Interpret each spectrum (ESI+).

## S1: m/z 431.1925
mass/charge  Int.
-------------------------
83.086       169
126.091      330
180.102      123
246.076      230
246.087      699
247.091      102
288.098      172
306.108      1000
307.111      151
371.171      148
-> C21H27N4O6+; most likely C21H26N4O6 as [M+H]+. No structure assigned. RT = 199 s.
Annotated peaks: 83.086 = C6H11+ | 126.091 = C7H12NO+ | 180.102 = C10H14NO2+ | 246.076 = C13H12NO4+ (C8H15N3O2 lost) | 246.087 = C12H12N3O3+ (C9H15NO3 lost) | 288.098 = C14H14N3O4+ (C7H13NO2 lost) | 306.108 = C14H16N3O5+ (C7H11NO lost) | 371.171 = C19H23N4O4+ (C2H4O2 lost)

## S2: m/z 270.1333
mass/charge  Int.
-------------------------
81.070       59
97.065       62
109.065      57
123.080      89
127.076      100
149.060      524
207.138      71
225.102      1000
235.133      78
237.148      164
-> Fragments with one fitting formula: 127.076 C7H11O2+, 123.080 C8H11O+, 109.065 C7H9O+, 97.065 C6H9O+, 81.070 C6H9+. RT = 200 s

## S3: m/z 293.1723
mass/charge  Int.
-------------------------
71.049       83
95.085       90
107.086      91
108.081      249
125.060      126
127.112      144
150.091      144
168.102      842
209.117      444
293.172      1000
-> Ion formula probably C15H26NaO4+. This ion alone may not settle the call. RT = 216 s

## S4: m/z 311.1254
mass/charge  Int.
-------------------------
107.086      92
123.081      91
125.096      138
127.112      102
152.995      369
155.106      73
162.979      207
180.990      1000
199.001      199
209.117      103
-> Ranked ion formulas (unconfirmed): C12H24O7P+ (90% of fragment height). The first would be C12H23O7P as [M+H]+. If C12H24O7P+: main product ions: 209.117 C12H17O3+, 199.001 C4H8O7P+, 180.990 C4H6O6P+, 162.979 C4H4O5P+, 155.106 C9H15O2+, 152.995 C3H6O5P+, 127.112 C8H15O+, 125.096 C8H13O+, 123.081 C8H11O+, 107.086 C8H11+. RT = 218 s

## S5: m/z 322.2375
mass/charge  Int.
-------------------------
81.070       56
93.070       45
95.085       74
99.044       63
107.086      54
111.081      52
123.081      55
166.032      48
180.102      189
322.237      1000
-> Ion formula probably C19H32NO3+. RT = 218 s.
Annotated peaks: 81.070 = C6H9+ | 93.070 = C7H9+ | 95.085 = C7H11+ | 99.044 = C5H7O2+ | 107.086 = C8H11+ | 111.081 = C7H11O+ | 123.081 = C8H11O+ (C11H21NO2 lost) | 180.102 = C10H14NO2+ (C9H18O lost) | 322.237 = C19H32NO3+ (precursor)

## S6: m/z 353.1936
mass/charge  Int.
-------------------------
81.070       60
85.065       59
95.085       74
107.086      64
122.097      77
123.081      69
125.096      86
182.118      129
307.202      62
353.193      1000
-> Fragments with one fitting formula: 125.096 C8H13O+, 123.081 C8H11O+, 122.097 C8H12N+, 107.086 C8H11+, 95.085 C7H11+, 85.065 C5H9O+, 81.070 C6H9+. RT = 220 s

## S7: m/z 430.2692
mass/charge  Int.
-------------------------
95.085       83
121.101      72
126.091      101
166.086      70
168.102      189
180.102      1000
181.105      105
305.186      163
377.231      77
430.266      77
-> Ranked ion formulas (unconfirmed): C24H36N3O4+ (96% of fragment height). Fragments with one fitting formula: 168.102 C9H14NO2+, 166.086 C9H12NO2+, 126.091 C7H12NO+, 121.101 C9H13+, 95.085 C7H11+. RT = 223 s

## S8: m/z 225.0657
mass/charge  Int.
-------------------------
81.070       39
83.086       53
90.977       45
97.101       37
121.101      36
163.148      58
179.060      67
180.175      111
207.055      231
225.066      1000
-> C13H9N2O2+; most likely C13H8N2O2 as [M+H]+. No structure assigned. RT = 228 s

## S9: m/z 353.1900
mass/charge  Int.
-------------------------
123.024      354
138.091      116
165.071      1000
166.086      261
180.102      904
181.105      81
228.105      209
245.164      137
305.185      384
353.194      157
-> Fragments with one fitting formula: 166.086 C9H12NO2+, 138.091 C8H12NO+. RT = 236 s

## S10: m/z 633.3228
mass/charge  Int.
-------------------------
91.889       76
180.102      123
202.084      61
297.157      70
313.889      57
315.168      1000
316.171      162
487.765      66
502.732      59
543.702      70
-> Ion formula probably C33H46N4NaO7+. This ion alone may not settle the call. RT = 237 s.
Annotated peaks: 180.102 = C10H14NO2+ | 202.084 = C10H13NNaO2+ | 297.157 = C16H22N2NaO2+ | 315.168 = C16H24N2NaO3+

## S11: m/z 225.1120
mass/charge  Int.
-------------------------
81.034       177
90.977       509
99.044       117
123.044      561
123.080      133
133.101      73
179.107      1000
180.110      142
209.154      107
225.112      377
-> C12H17O4+; most likely C12H16O4 as [M+H]+. No structure assigned. RT = 241 s.
Annotated peaks: 81.034 = C5H5O+ (C7H12O3 lost) | 99.044 = C5H7O2+ (C7H10O2 lost) | 123.044 = C7H7O2+ (C5H10O2 lost) | 123.080 = C8H11O+ (C4H6O3 lost) | 133.101 = C10H13+ (C2H4O4 lost) | 179.107 = C11H15O2+ (CH2O2 lost) | 225.112 = C12H17O4+ (precursor)

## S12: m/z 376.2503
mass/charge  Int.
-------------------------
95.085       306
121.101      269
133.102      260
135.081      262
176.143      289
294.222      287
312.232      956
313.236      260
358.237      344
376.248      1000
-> Fragments with one fitting formula: 135.081 C9H11O+, 133.102 C10H13+, 121.101 C9H13+, 95.085 C7H11+. RT = 247 s

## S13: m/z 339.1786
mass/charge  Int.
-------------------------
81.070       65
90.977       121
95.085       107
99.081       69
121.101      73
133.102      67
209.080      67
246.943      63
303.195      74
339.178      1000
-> C16H28NaO6+; most likely C16H28O6 as [M+Na]+. No structure assigned. This ion alone may not settle the call. RT = 249 s.
Annotated peaks: 81.070 = C6H9+ | 95.085 = C7H11+ | 99.081 = C6H11O+ | 121.101 = C9H13+ | 133.102 = C10H13+ | 339.178 = C16H28NaO6+ (precursor)

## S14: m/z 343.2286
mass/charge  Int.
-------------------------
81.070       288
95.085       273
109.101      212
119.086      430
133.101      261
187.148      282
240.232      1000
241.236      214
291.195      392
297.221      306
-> Fragments with one fitting formula: 133.101 C10H13+, 119.086 C9H11+, 109.101 C8H13+, 95.085 C7H11+, 81.070 C6H9+. RT = 256 s

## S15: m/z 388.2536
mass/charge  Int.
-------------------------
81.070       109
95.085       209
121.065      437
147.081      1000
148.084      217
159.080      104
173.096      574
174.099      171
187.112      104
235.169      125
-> Fragments with one fitting formula: 121.065 C8H9O+, 95.085 C7H11+, 81.070 C6H9+. RT = 261 s

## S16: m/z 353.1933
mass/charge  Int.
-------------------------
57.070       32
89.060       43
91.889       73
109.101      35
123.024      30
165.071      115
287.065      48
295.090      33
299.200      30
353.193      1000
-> Ion formula C17H30NaO6+; adduct and structure open. This ion alone may not settle the call. RT = 262 s

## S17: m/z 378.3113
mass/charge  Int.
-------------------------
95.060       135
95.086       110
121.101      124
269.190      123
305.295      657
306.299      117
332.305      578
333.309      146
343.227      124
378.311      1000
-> Ion formula probably C22H40N3O2+. RT = 266 s.
Annotated peaks: 95.060 = C5H7N2+ | 95.086 = C7H11+ | 121.101 = C9H13+ | 305.295 = C20H37N2+ (C2H3NO2 lost) | 332.305 = C21H38N3+ (CH2O2 lost) | 378.311 = C22H40N3O2+ (precursor)

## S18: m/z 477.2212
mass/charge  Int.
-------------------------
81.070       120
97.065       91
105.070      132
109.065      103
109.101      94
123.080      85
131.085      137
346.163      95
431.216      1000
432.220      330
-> Losses from the precursor: CH2O2 to 431.216. Fragments with one fitting formula: 131.085 C10H11+, 123.080 C8H11O+, 109.101 C8H13+, 109.065 C7H9O+, 105.070 C8H9+, 97.065 C6H9O+, 81.070 C6H9+. RT = 266 s

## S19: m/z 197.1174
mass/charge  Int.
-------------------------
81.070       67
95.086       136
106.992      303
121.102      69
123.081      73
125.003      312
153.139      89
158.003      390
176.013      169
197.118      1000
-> Ion formula probably C11H17O3+. This ion alone may not settle the call. Much of the strong signal is not assigned to this ion. RT = 269 s

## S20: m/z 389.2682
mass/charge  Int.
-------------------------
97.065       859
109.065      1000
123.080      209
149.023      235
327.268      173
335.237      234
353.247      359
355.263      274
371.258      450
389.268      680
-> [M+H]+ of C24H36O4; a weak lead is 12beta-Hydroxy-3-oxochol-4-en-24-oic Acid, CC(CCC(=O)O)C1CCC2C3CCC4=CC(=O)CCC4(C)C3CC(O)C12C or something close to it. Class: Steroids and steroid derivatives. RT = 272 s.
Structure candidates for C24H36O4 [M+H]+, most likely first: 12beta-Hydroxy-3-oxochol-4-en-24-oic Acid, CC(CCC(=O)O)C1CCC2C3CCC4=CC(=O)CCC4(C)C3CC(O)C12C, p=0.31 | 7alpha-hydroxy-3-oxochol-4-en-24-oate, CC(CCC(=O)O)C1CCC2C3C(O)CC4=CC(=O)CCC4(C)C3CCC12C, p=0.08 | 6beta-Hydroxy-3-oxochol-4-en-24-oic Acid, CC(CCC(=O)O)C1CCC2C3CC(O)C4=CC(=O)CCC4(C)C3CCC12C, p=0.03 | something else, p=0.58
Annotated peaks: 97.065 = C6H9O+ | 109.065 = C7H9O+ | 123.080 = C8H11O+ | 149.023 = C8H5O3+ | 327.268 = C23H35O+ (CH2O3 lost) | 335.237 = C24H31O+ (3 H2O lost) | 353.247 = C24H33O2+ (2 H2O lost) | 371.258 = C24H35O3+ (H2O lost) | 389.268 = C24H37O4+ (precursor)

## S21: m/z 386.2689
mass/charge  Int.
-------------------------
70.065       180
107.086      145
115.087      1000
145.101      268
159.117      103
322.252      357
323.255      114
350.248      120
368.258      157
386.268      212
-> Ion formula C24H36NO3+; adduct and structure open. RT = 272 s.
Structure candidates for C24H35NO3 [M+H]+, most likely first: CC1=CC2C=C(C)C(C)C3C(CC(C)C)NC(=O)C23C(=O)C=CC(O)CCC1, p=0.08 | CC1=CC2C=C(C)C(C)C3C(CC(C)C)NC(=O)C23C(=O)CCC(=O)CCC1, p=0.03 | something else, p=0.89
Annotated peaks: 70.065 = C4H8N+ | 107.086 = C8H11+ | 145.101 = C11H13+ | 159.117 = C12H15+ | 322.252 = C23H32N+ (CH2O2 + H2O lost) | 350.248 = C24H32NO+ (2 H2O lost) | 368.258 = C24H34NO2+ (H2O lost) | 386.268 = C24H36NO3+ (precursor)

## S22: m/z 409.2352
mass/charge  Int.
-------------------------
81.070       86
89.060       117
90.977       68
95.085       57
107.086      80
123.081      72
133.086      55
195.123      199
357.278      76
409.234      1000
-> Ion formula C24H34NaO4+; adduct and structure open. This ion alone may not settle the call. RT = 276 s

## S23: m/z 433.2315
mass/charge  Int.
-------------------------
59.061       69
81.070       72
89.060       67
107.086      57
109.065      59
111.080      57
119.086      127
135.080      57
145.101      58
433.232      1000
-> Fragments with one fitting formula: 145.101 C11H13+, 135.080 C9H11O+, 119.086 C9H11+, 111.080 C7H11O+, 109.065 C7H9O+, 107.086 C8H11+, 89.060 C4H9O2+, 81.070 C6H9+, 59.061 C2H7N2+. RT = 280 s

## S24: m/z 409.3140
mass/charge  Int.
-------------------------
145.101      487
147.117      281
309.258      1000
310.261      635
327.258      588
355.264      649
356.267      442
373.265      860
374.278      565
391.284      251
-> Ion formula C24H42NO4+; adduct and structure open. What was isolated is the M+1 isotope of that ion. RT = 284 s

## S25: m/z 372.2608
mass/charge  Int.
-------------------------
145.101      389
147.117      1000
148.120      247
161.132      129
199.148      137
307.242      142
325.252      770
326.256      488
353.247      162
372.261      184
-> Ion formula probably C24H35O3+. What was isolated is the M+1 isotope of that ion. RT = 286 s

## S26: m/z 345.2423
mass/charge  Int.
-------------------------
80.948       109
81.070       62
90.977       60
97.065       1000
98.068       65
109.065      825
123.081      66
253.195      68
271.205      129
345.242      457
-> [M+H]+ of C22H32O3; best candidate, uncertain: 3-oxo-23,24-bisnor-4-cholenoate, CC(C(=O)O)C1CCC2C3CCC4=CC(=O)CCC4(C)C3CCC12C. Class: Steroids and steroid derivatives. RT = 294 s.
Structure candidates for C22H32O3 [M+H]+, most likely first: 3-oxo-23,24-bisnor-4-cholenoate, CC(C(=O)O)C1CCC2C3CCC4=CC(=O)CCC4(C)C3CCC12C, p=0.55 | CC(O)(C=O)C1CCC2C3CCC4=CC(=O)CCC4(C)C3CCC21C, p=0.06 | Testosterone propionate, CCC(=O)OC1CCC2C3CC=C4CC(=O)CCC4(C)C3CCC12C, p=0.04 | something else, p=0.35
Annotated peaks: 81.070 = C6H9+ | 97.065 = C6H9O+ | 109.065 = C7H9O+ | 123.081 = C8H11O+ | 253.195 = C19H25+ (C3H8O3 lost) | 271.205 = C19H27O+ (C3H6O2 lost) | 345.242 = C22H33O3+ (precursor)

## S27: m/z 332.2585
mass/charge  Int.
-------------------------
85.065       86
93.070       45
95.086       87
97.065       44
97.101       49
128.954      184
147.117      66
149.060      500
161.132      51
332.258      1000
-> Ion formula probably C21H34NO2+. RT = 310 s.
Annotated peaks: 85.065 = C5H9O+ | 93.070 = C7H9+ | 95.086 = C7H11+ | 97.065 = C6H9O+ | 97.101 = C7H13+ | 147.117 = C11H15+ (C10H19NO2 lost) | 149.060 = C9H9O2+ (C12H25N lost) | 161.132 = C12H17+ (C9H17NO2 lost) | 332.258 = C21H34NO2+ (precursor)

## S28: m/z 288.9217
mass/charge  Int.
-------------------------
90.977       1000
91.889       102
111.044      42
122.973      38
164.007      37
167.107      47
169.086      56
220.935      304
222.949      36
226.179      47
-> Reads as inorganic or metal-containing ion. RT = 344 s

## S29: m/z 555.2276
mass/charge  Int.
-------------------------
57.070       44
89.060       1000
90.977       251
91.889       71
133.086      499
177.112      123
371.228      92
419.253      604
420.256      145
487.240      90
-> Fragments with one fitting formula: 133.086 C6H13O3+, 89.060 C4H9O2+. RT = 353 s

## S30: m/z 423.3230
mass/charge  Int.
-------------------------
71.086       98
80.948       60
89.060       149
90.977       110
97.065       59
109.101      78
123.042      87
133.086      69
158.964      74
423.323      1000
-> Ion formula C27H44NaO2+; adduct and structure open. This ion alone may not settle the call. RT = 426 s

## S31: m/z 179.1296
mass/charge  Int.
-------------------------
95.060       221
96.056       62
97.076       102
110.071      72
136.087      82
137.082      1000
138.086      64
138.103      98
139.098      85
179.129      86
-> C9H15N4+; most likely C9H14N4 as [M+H]+. No structure assigned. RT = 439 s.
Annotated peaks: 95.060 = C5H7N2+ (C4H8N2 lost) | 96.056 = C4H6N3+ (C5H9N lost) | 97.076 = C5H9N2+ (C4H6N2 lost) | 110.071 = C5H8N3+ (C4H7N lost) | 136.087 = C7H10N3+ (C2H5N lost) | 137.082 = C6H9N4+ (C3H6 lost) | 138.103 = C7H12N3+ (C2H3N lost) | 139.098 = C6H11N4+ (C3H4 lost) | 179.129 = C9H15N4+ (precursor)

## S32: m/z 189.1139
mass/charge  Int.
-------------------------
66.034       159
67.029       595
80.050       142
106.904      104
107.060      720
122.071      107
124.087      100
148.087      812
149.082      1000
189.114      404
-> Ion formula probably C10H13N4+. RT = 445 s.
Annotated peaks: 66.034 = C4H4N+ (C6H9N3 lost) | 67.029 = C3H3N2+ (C7H10N2 lost) | 80.050 = C5H6N+ (C5H7N3 lost) | 107.060 = C6H7N2+ (C4H6N2 lost) | 122.071 = C6H8N3+ (C4H5N lost) | 124.087 = C6H10N3+ (C4H3N lost) | 148.087 = C8H10N3+ (C2H3N lost) | 149.082 = C7H9N4+ (C3H4 lost) | 189.114 = C10H13N4+ (precursor)

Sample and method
Sample origin: Homo sapiens
Mass spectrometer: Q Exactive
Study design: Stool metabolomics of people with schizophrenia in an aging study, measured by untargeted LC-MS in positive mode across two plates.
Clinical group: schizophrenia
Method: positive mode, Q Exactive
Material: stool
Data set: Schizophrenia and aging study
MassIVE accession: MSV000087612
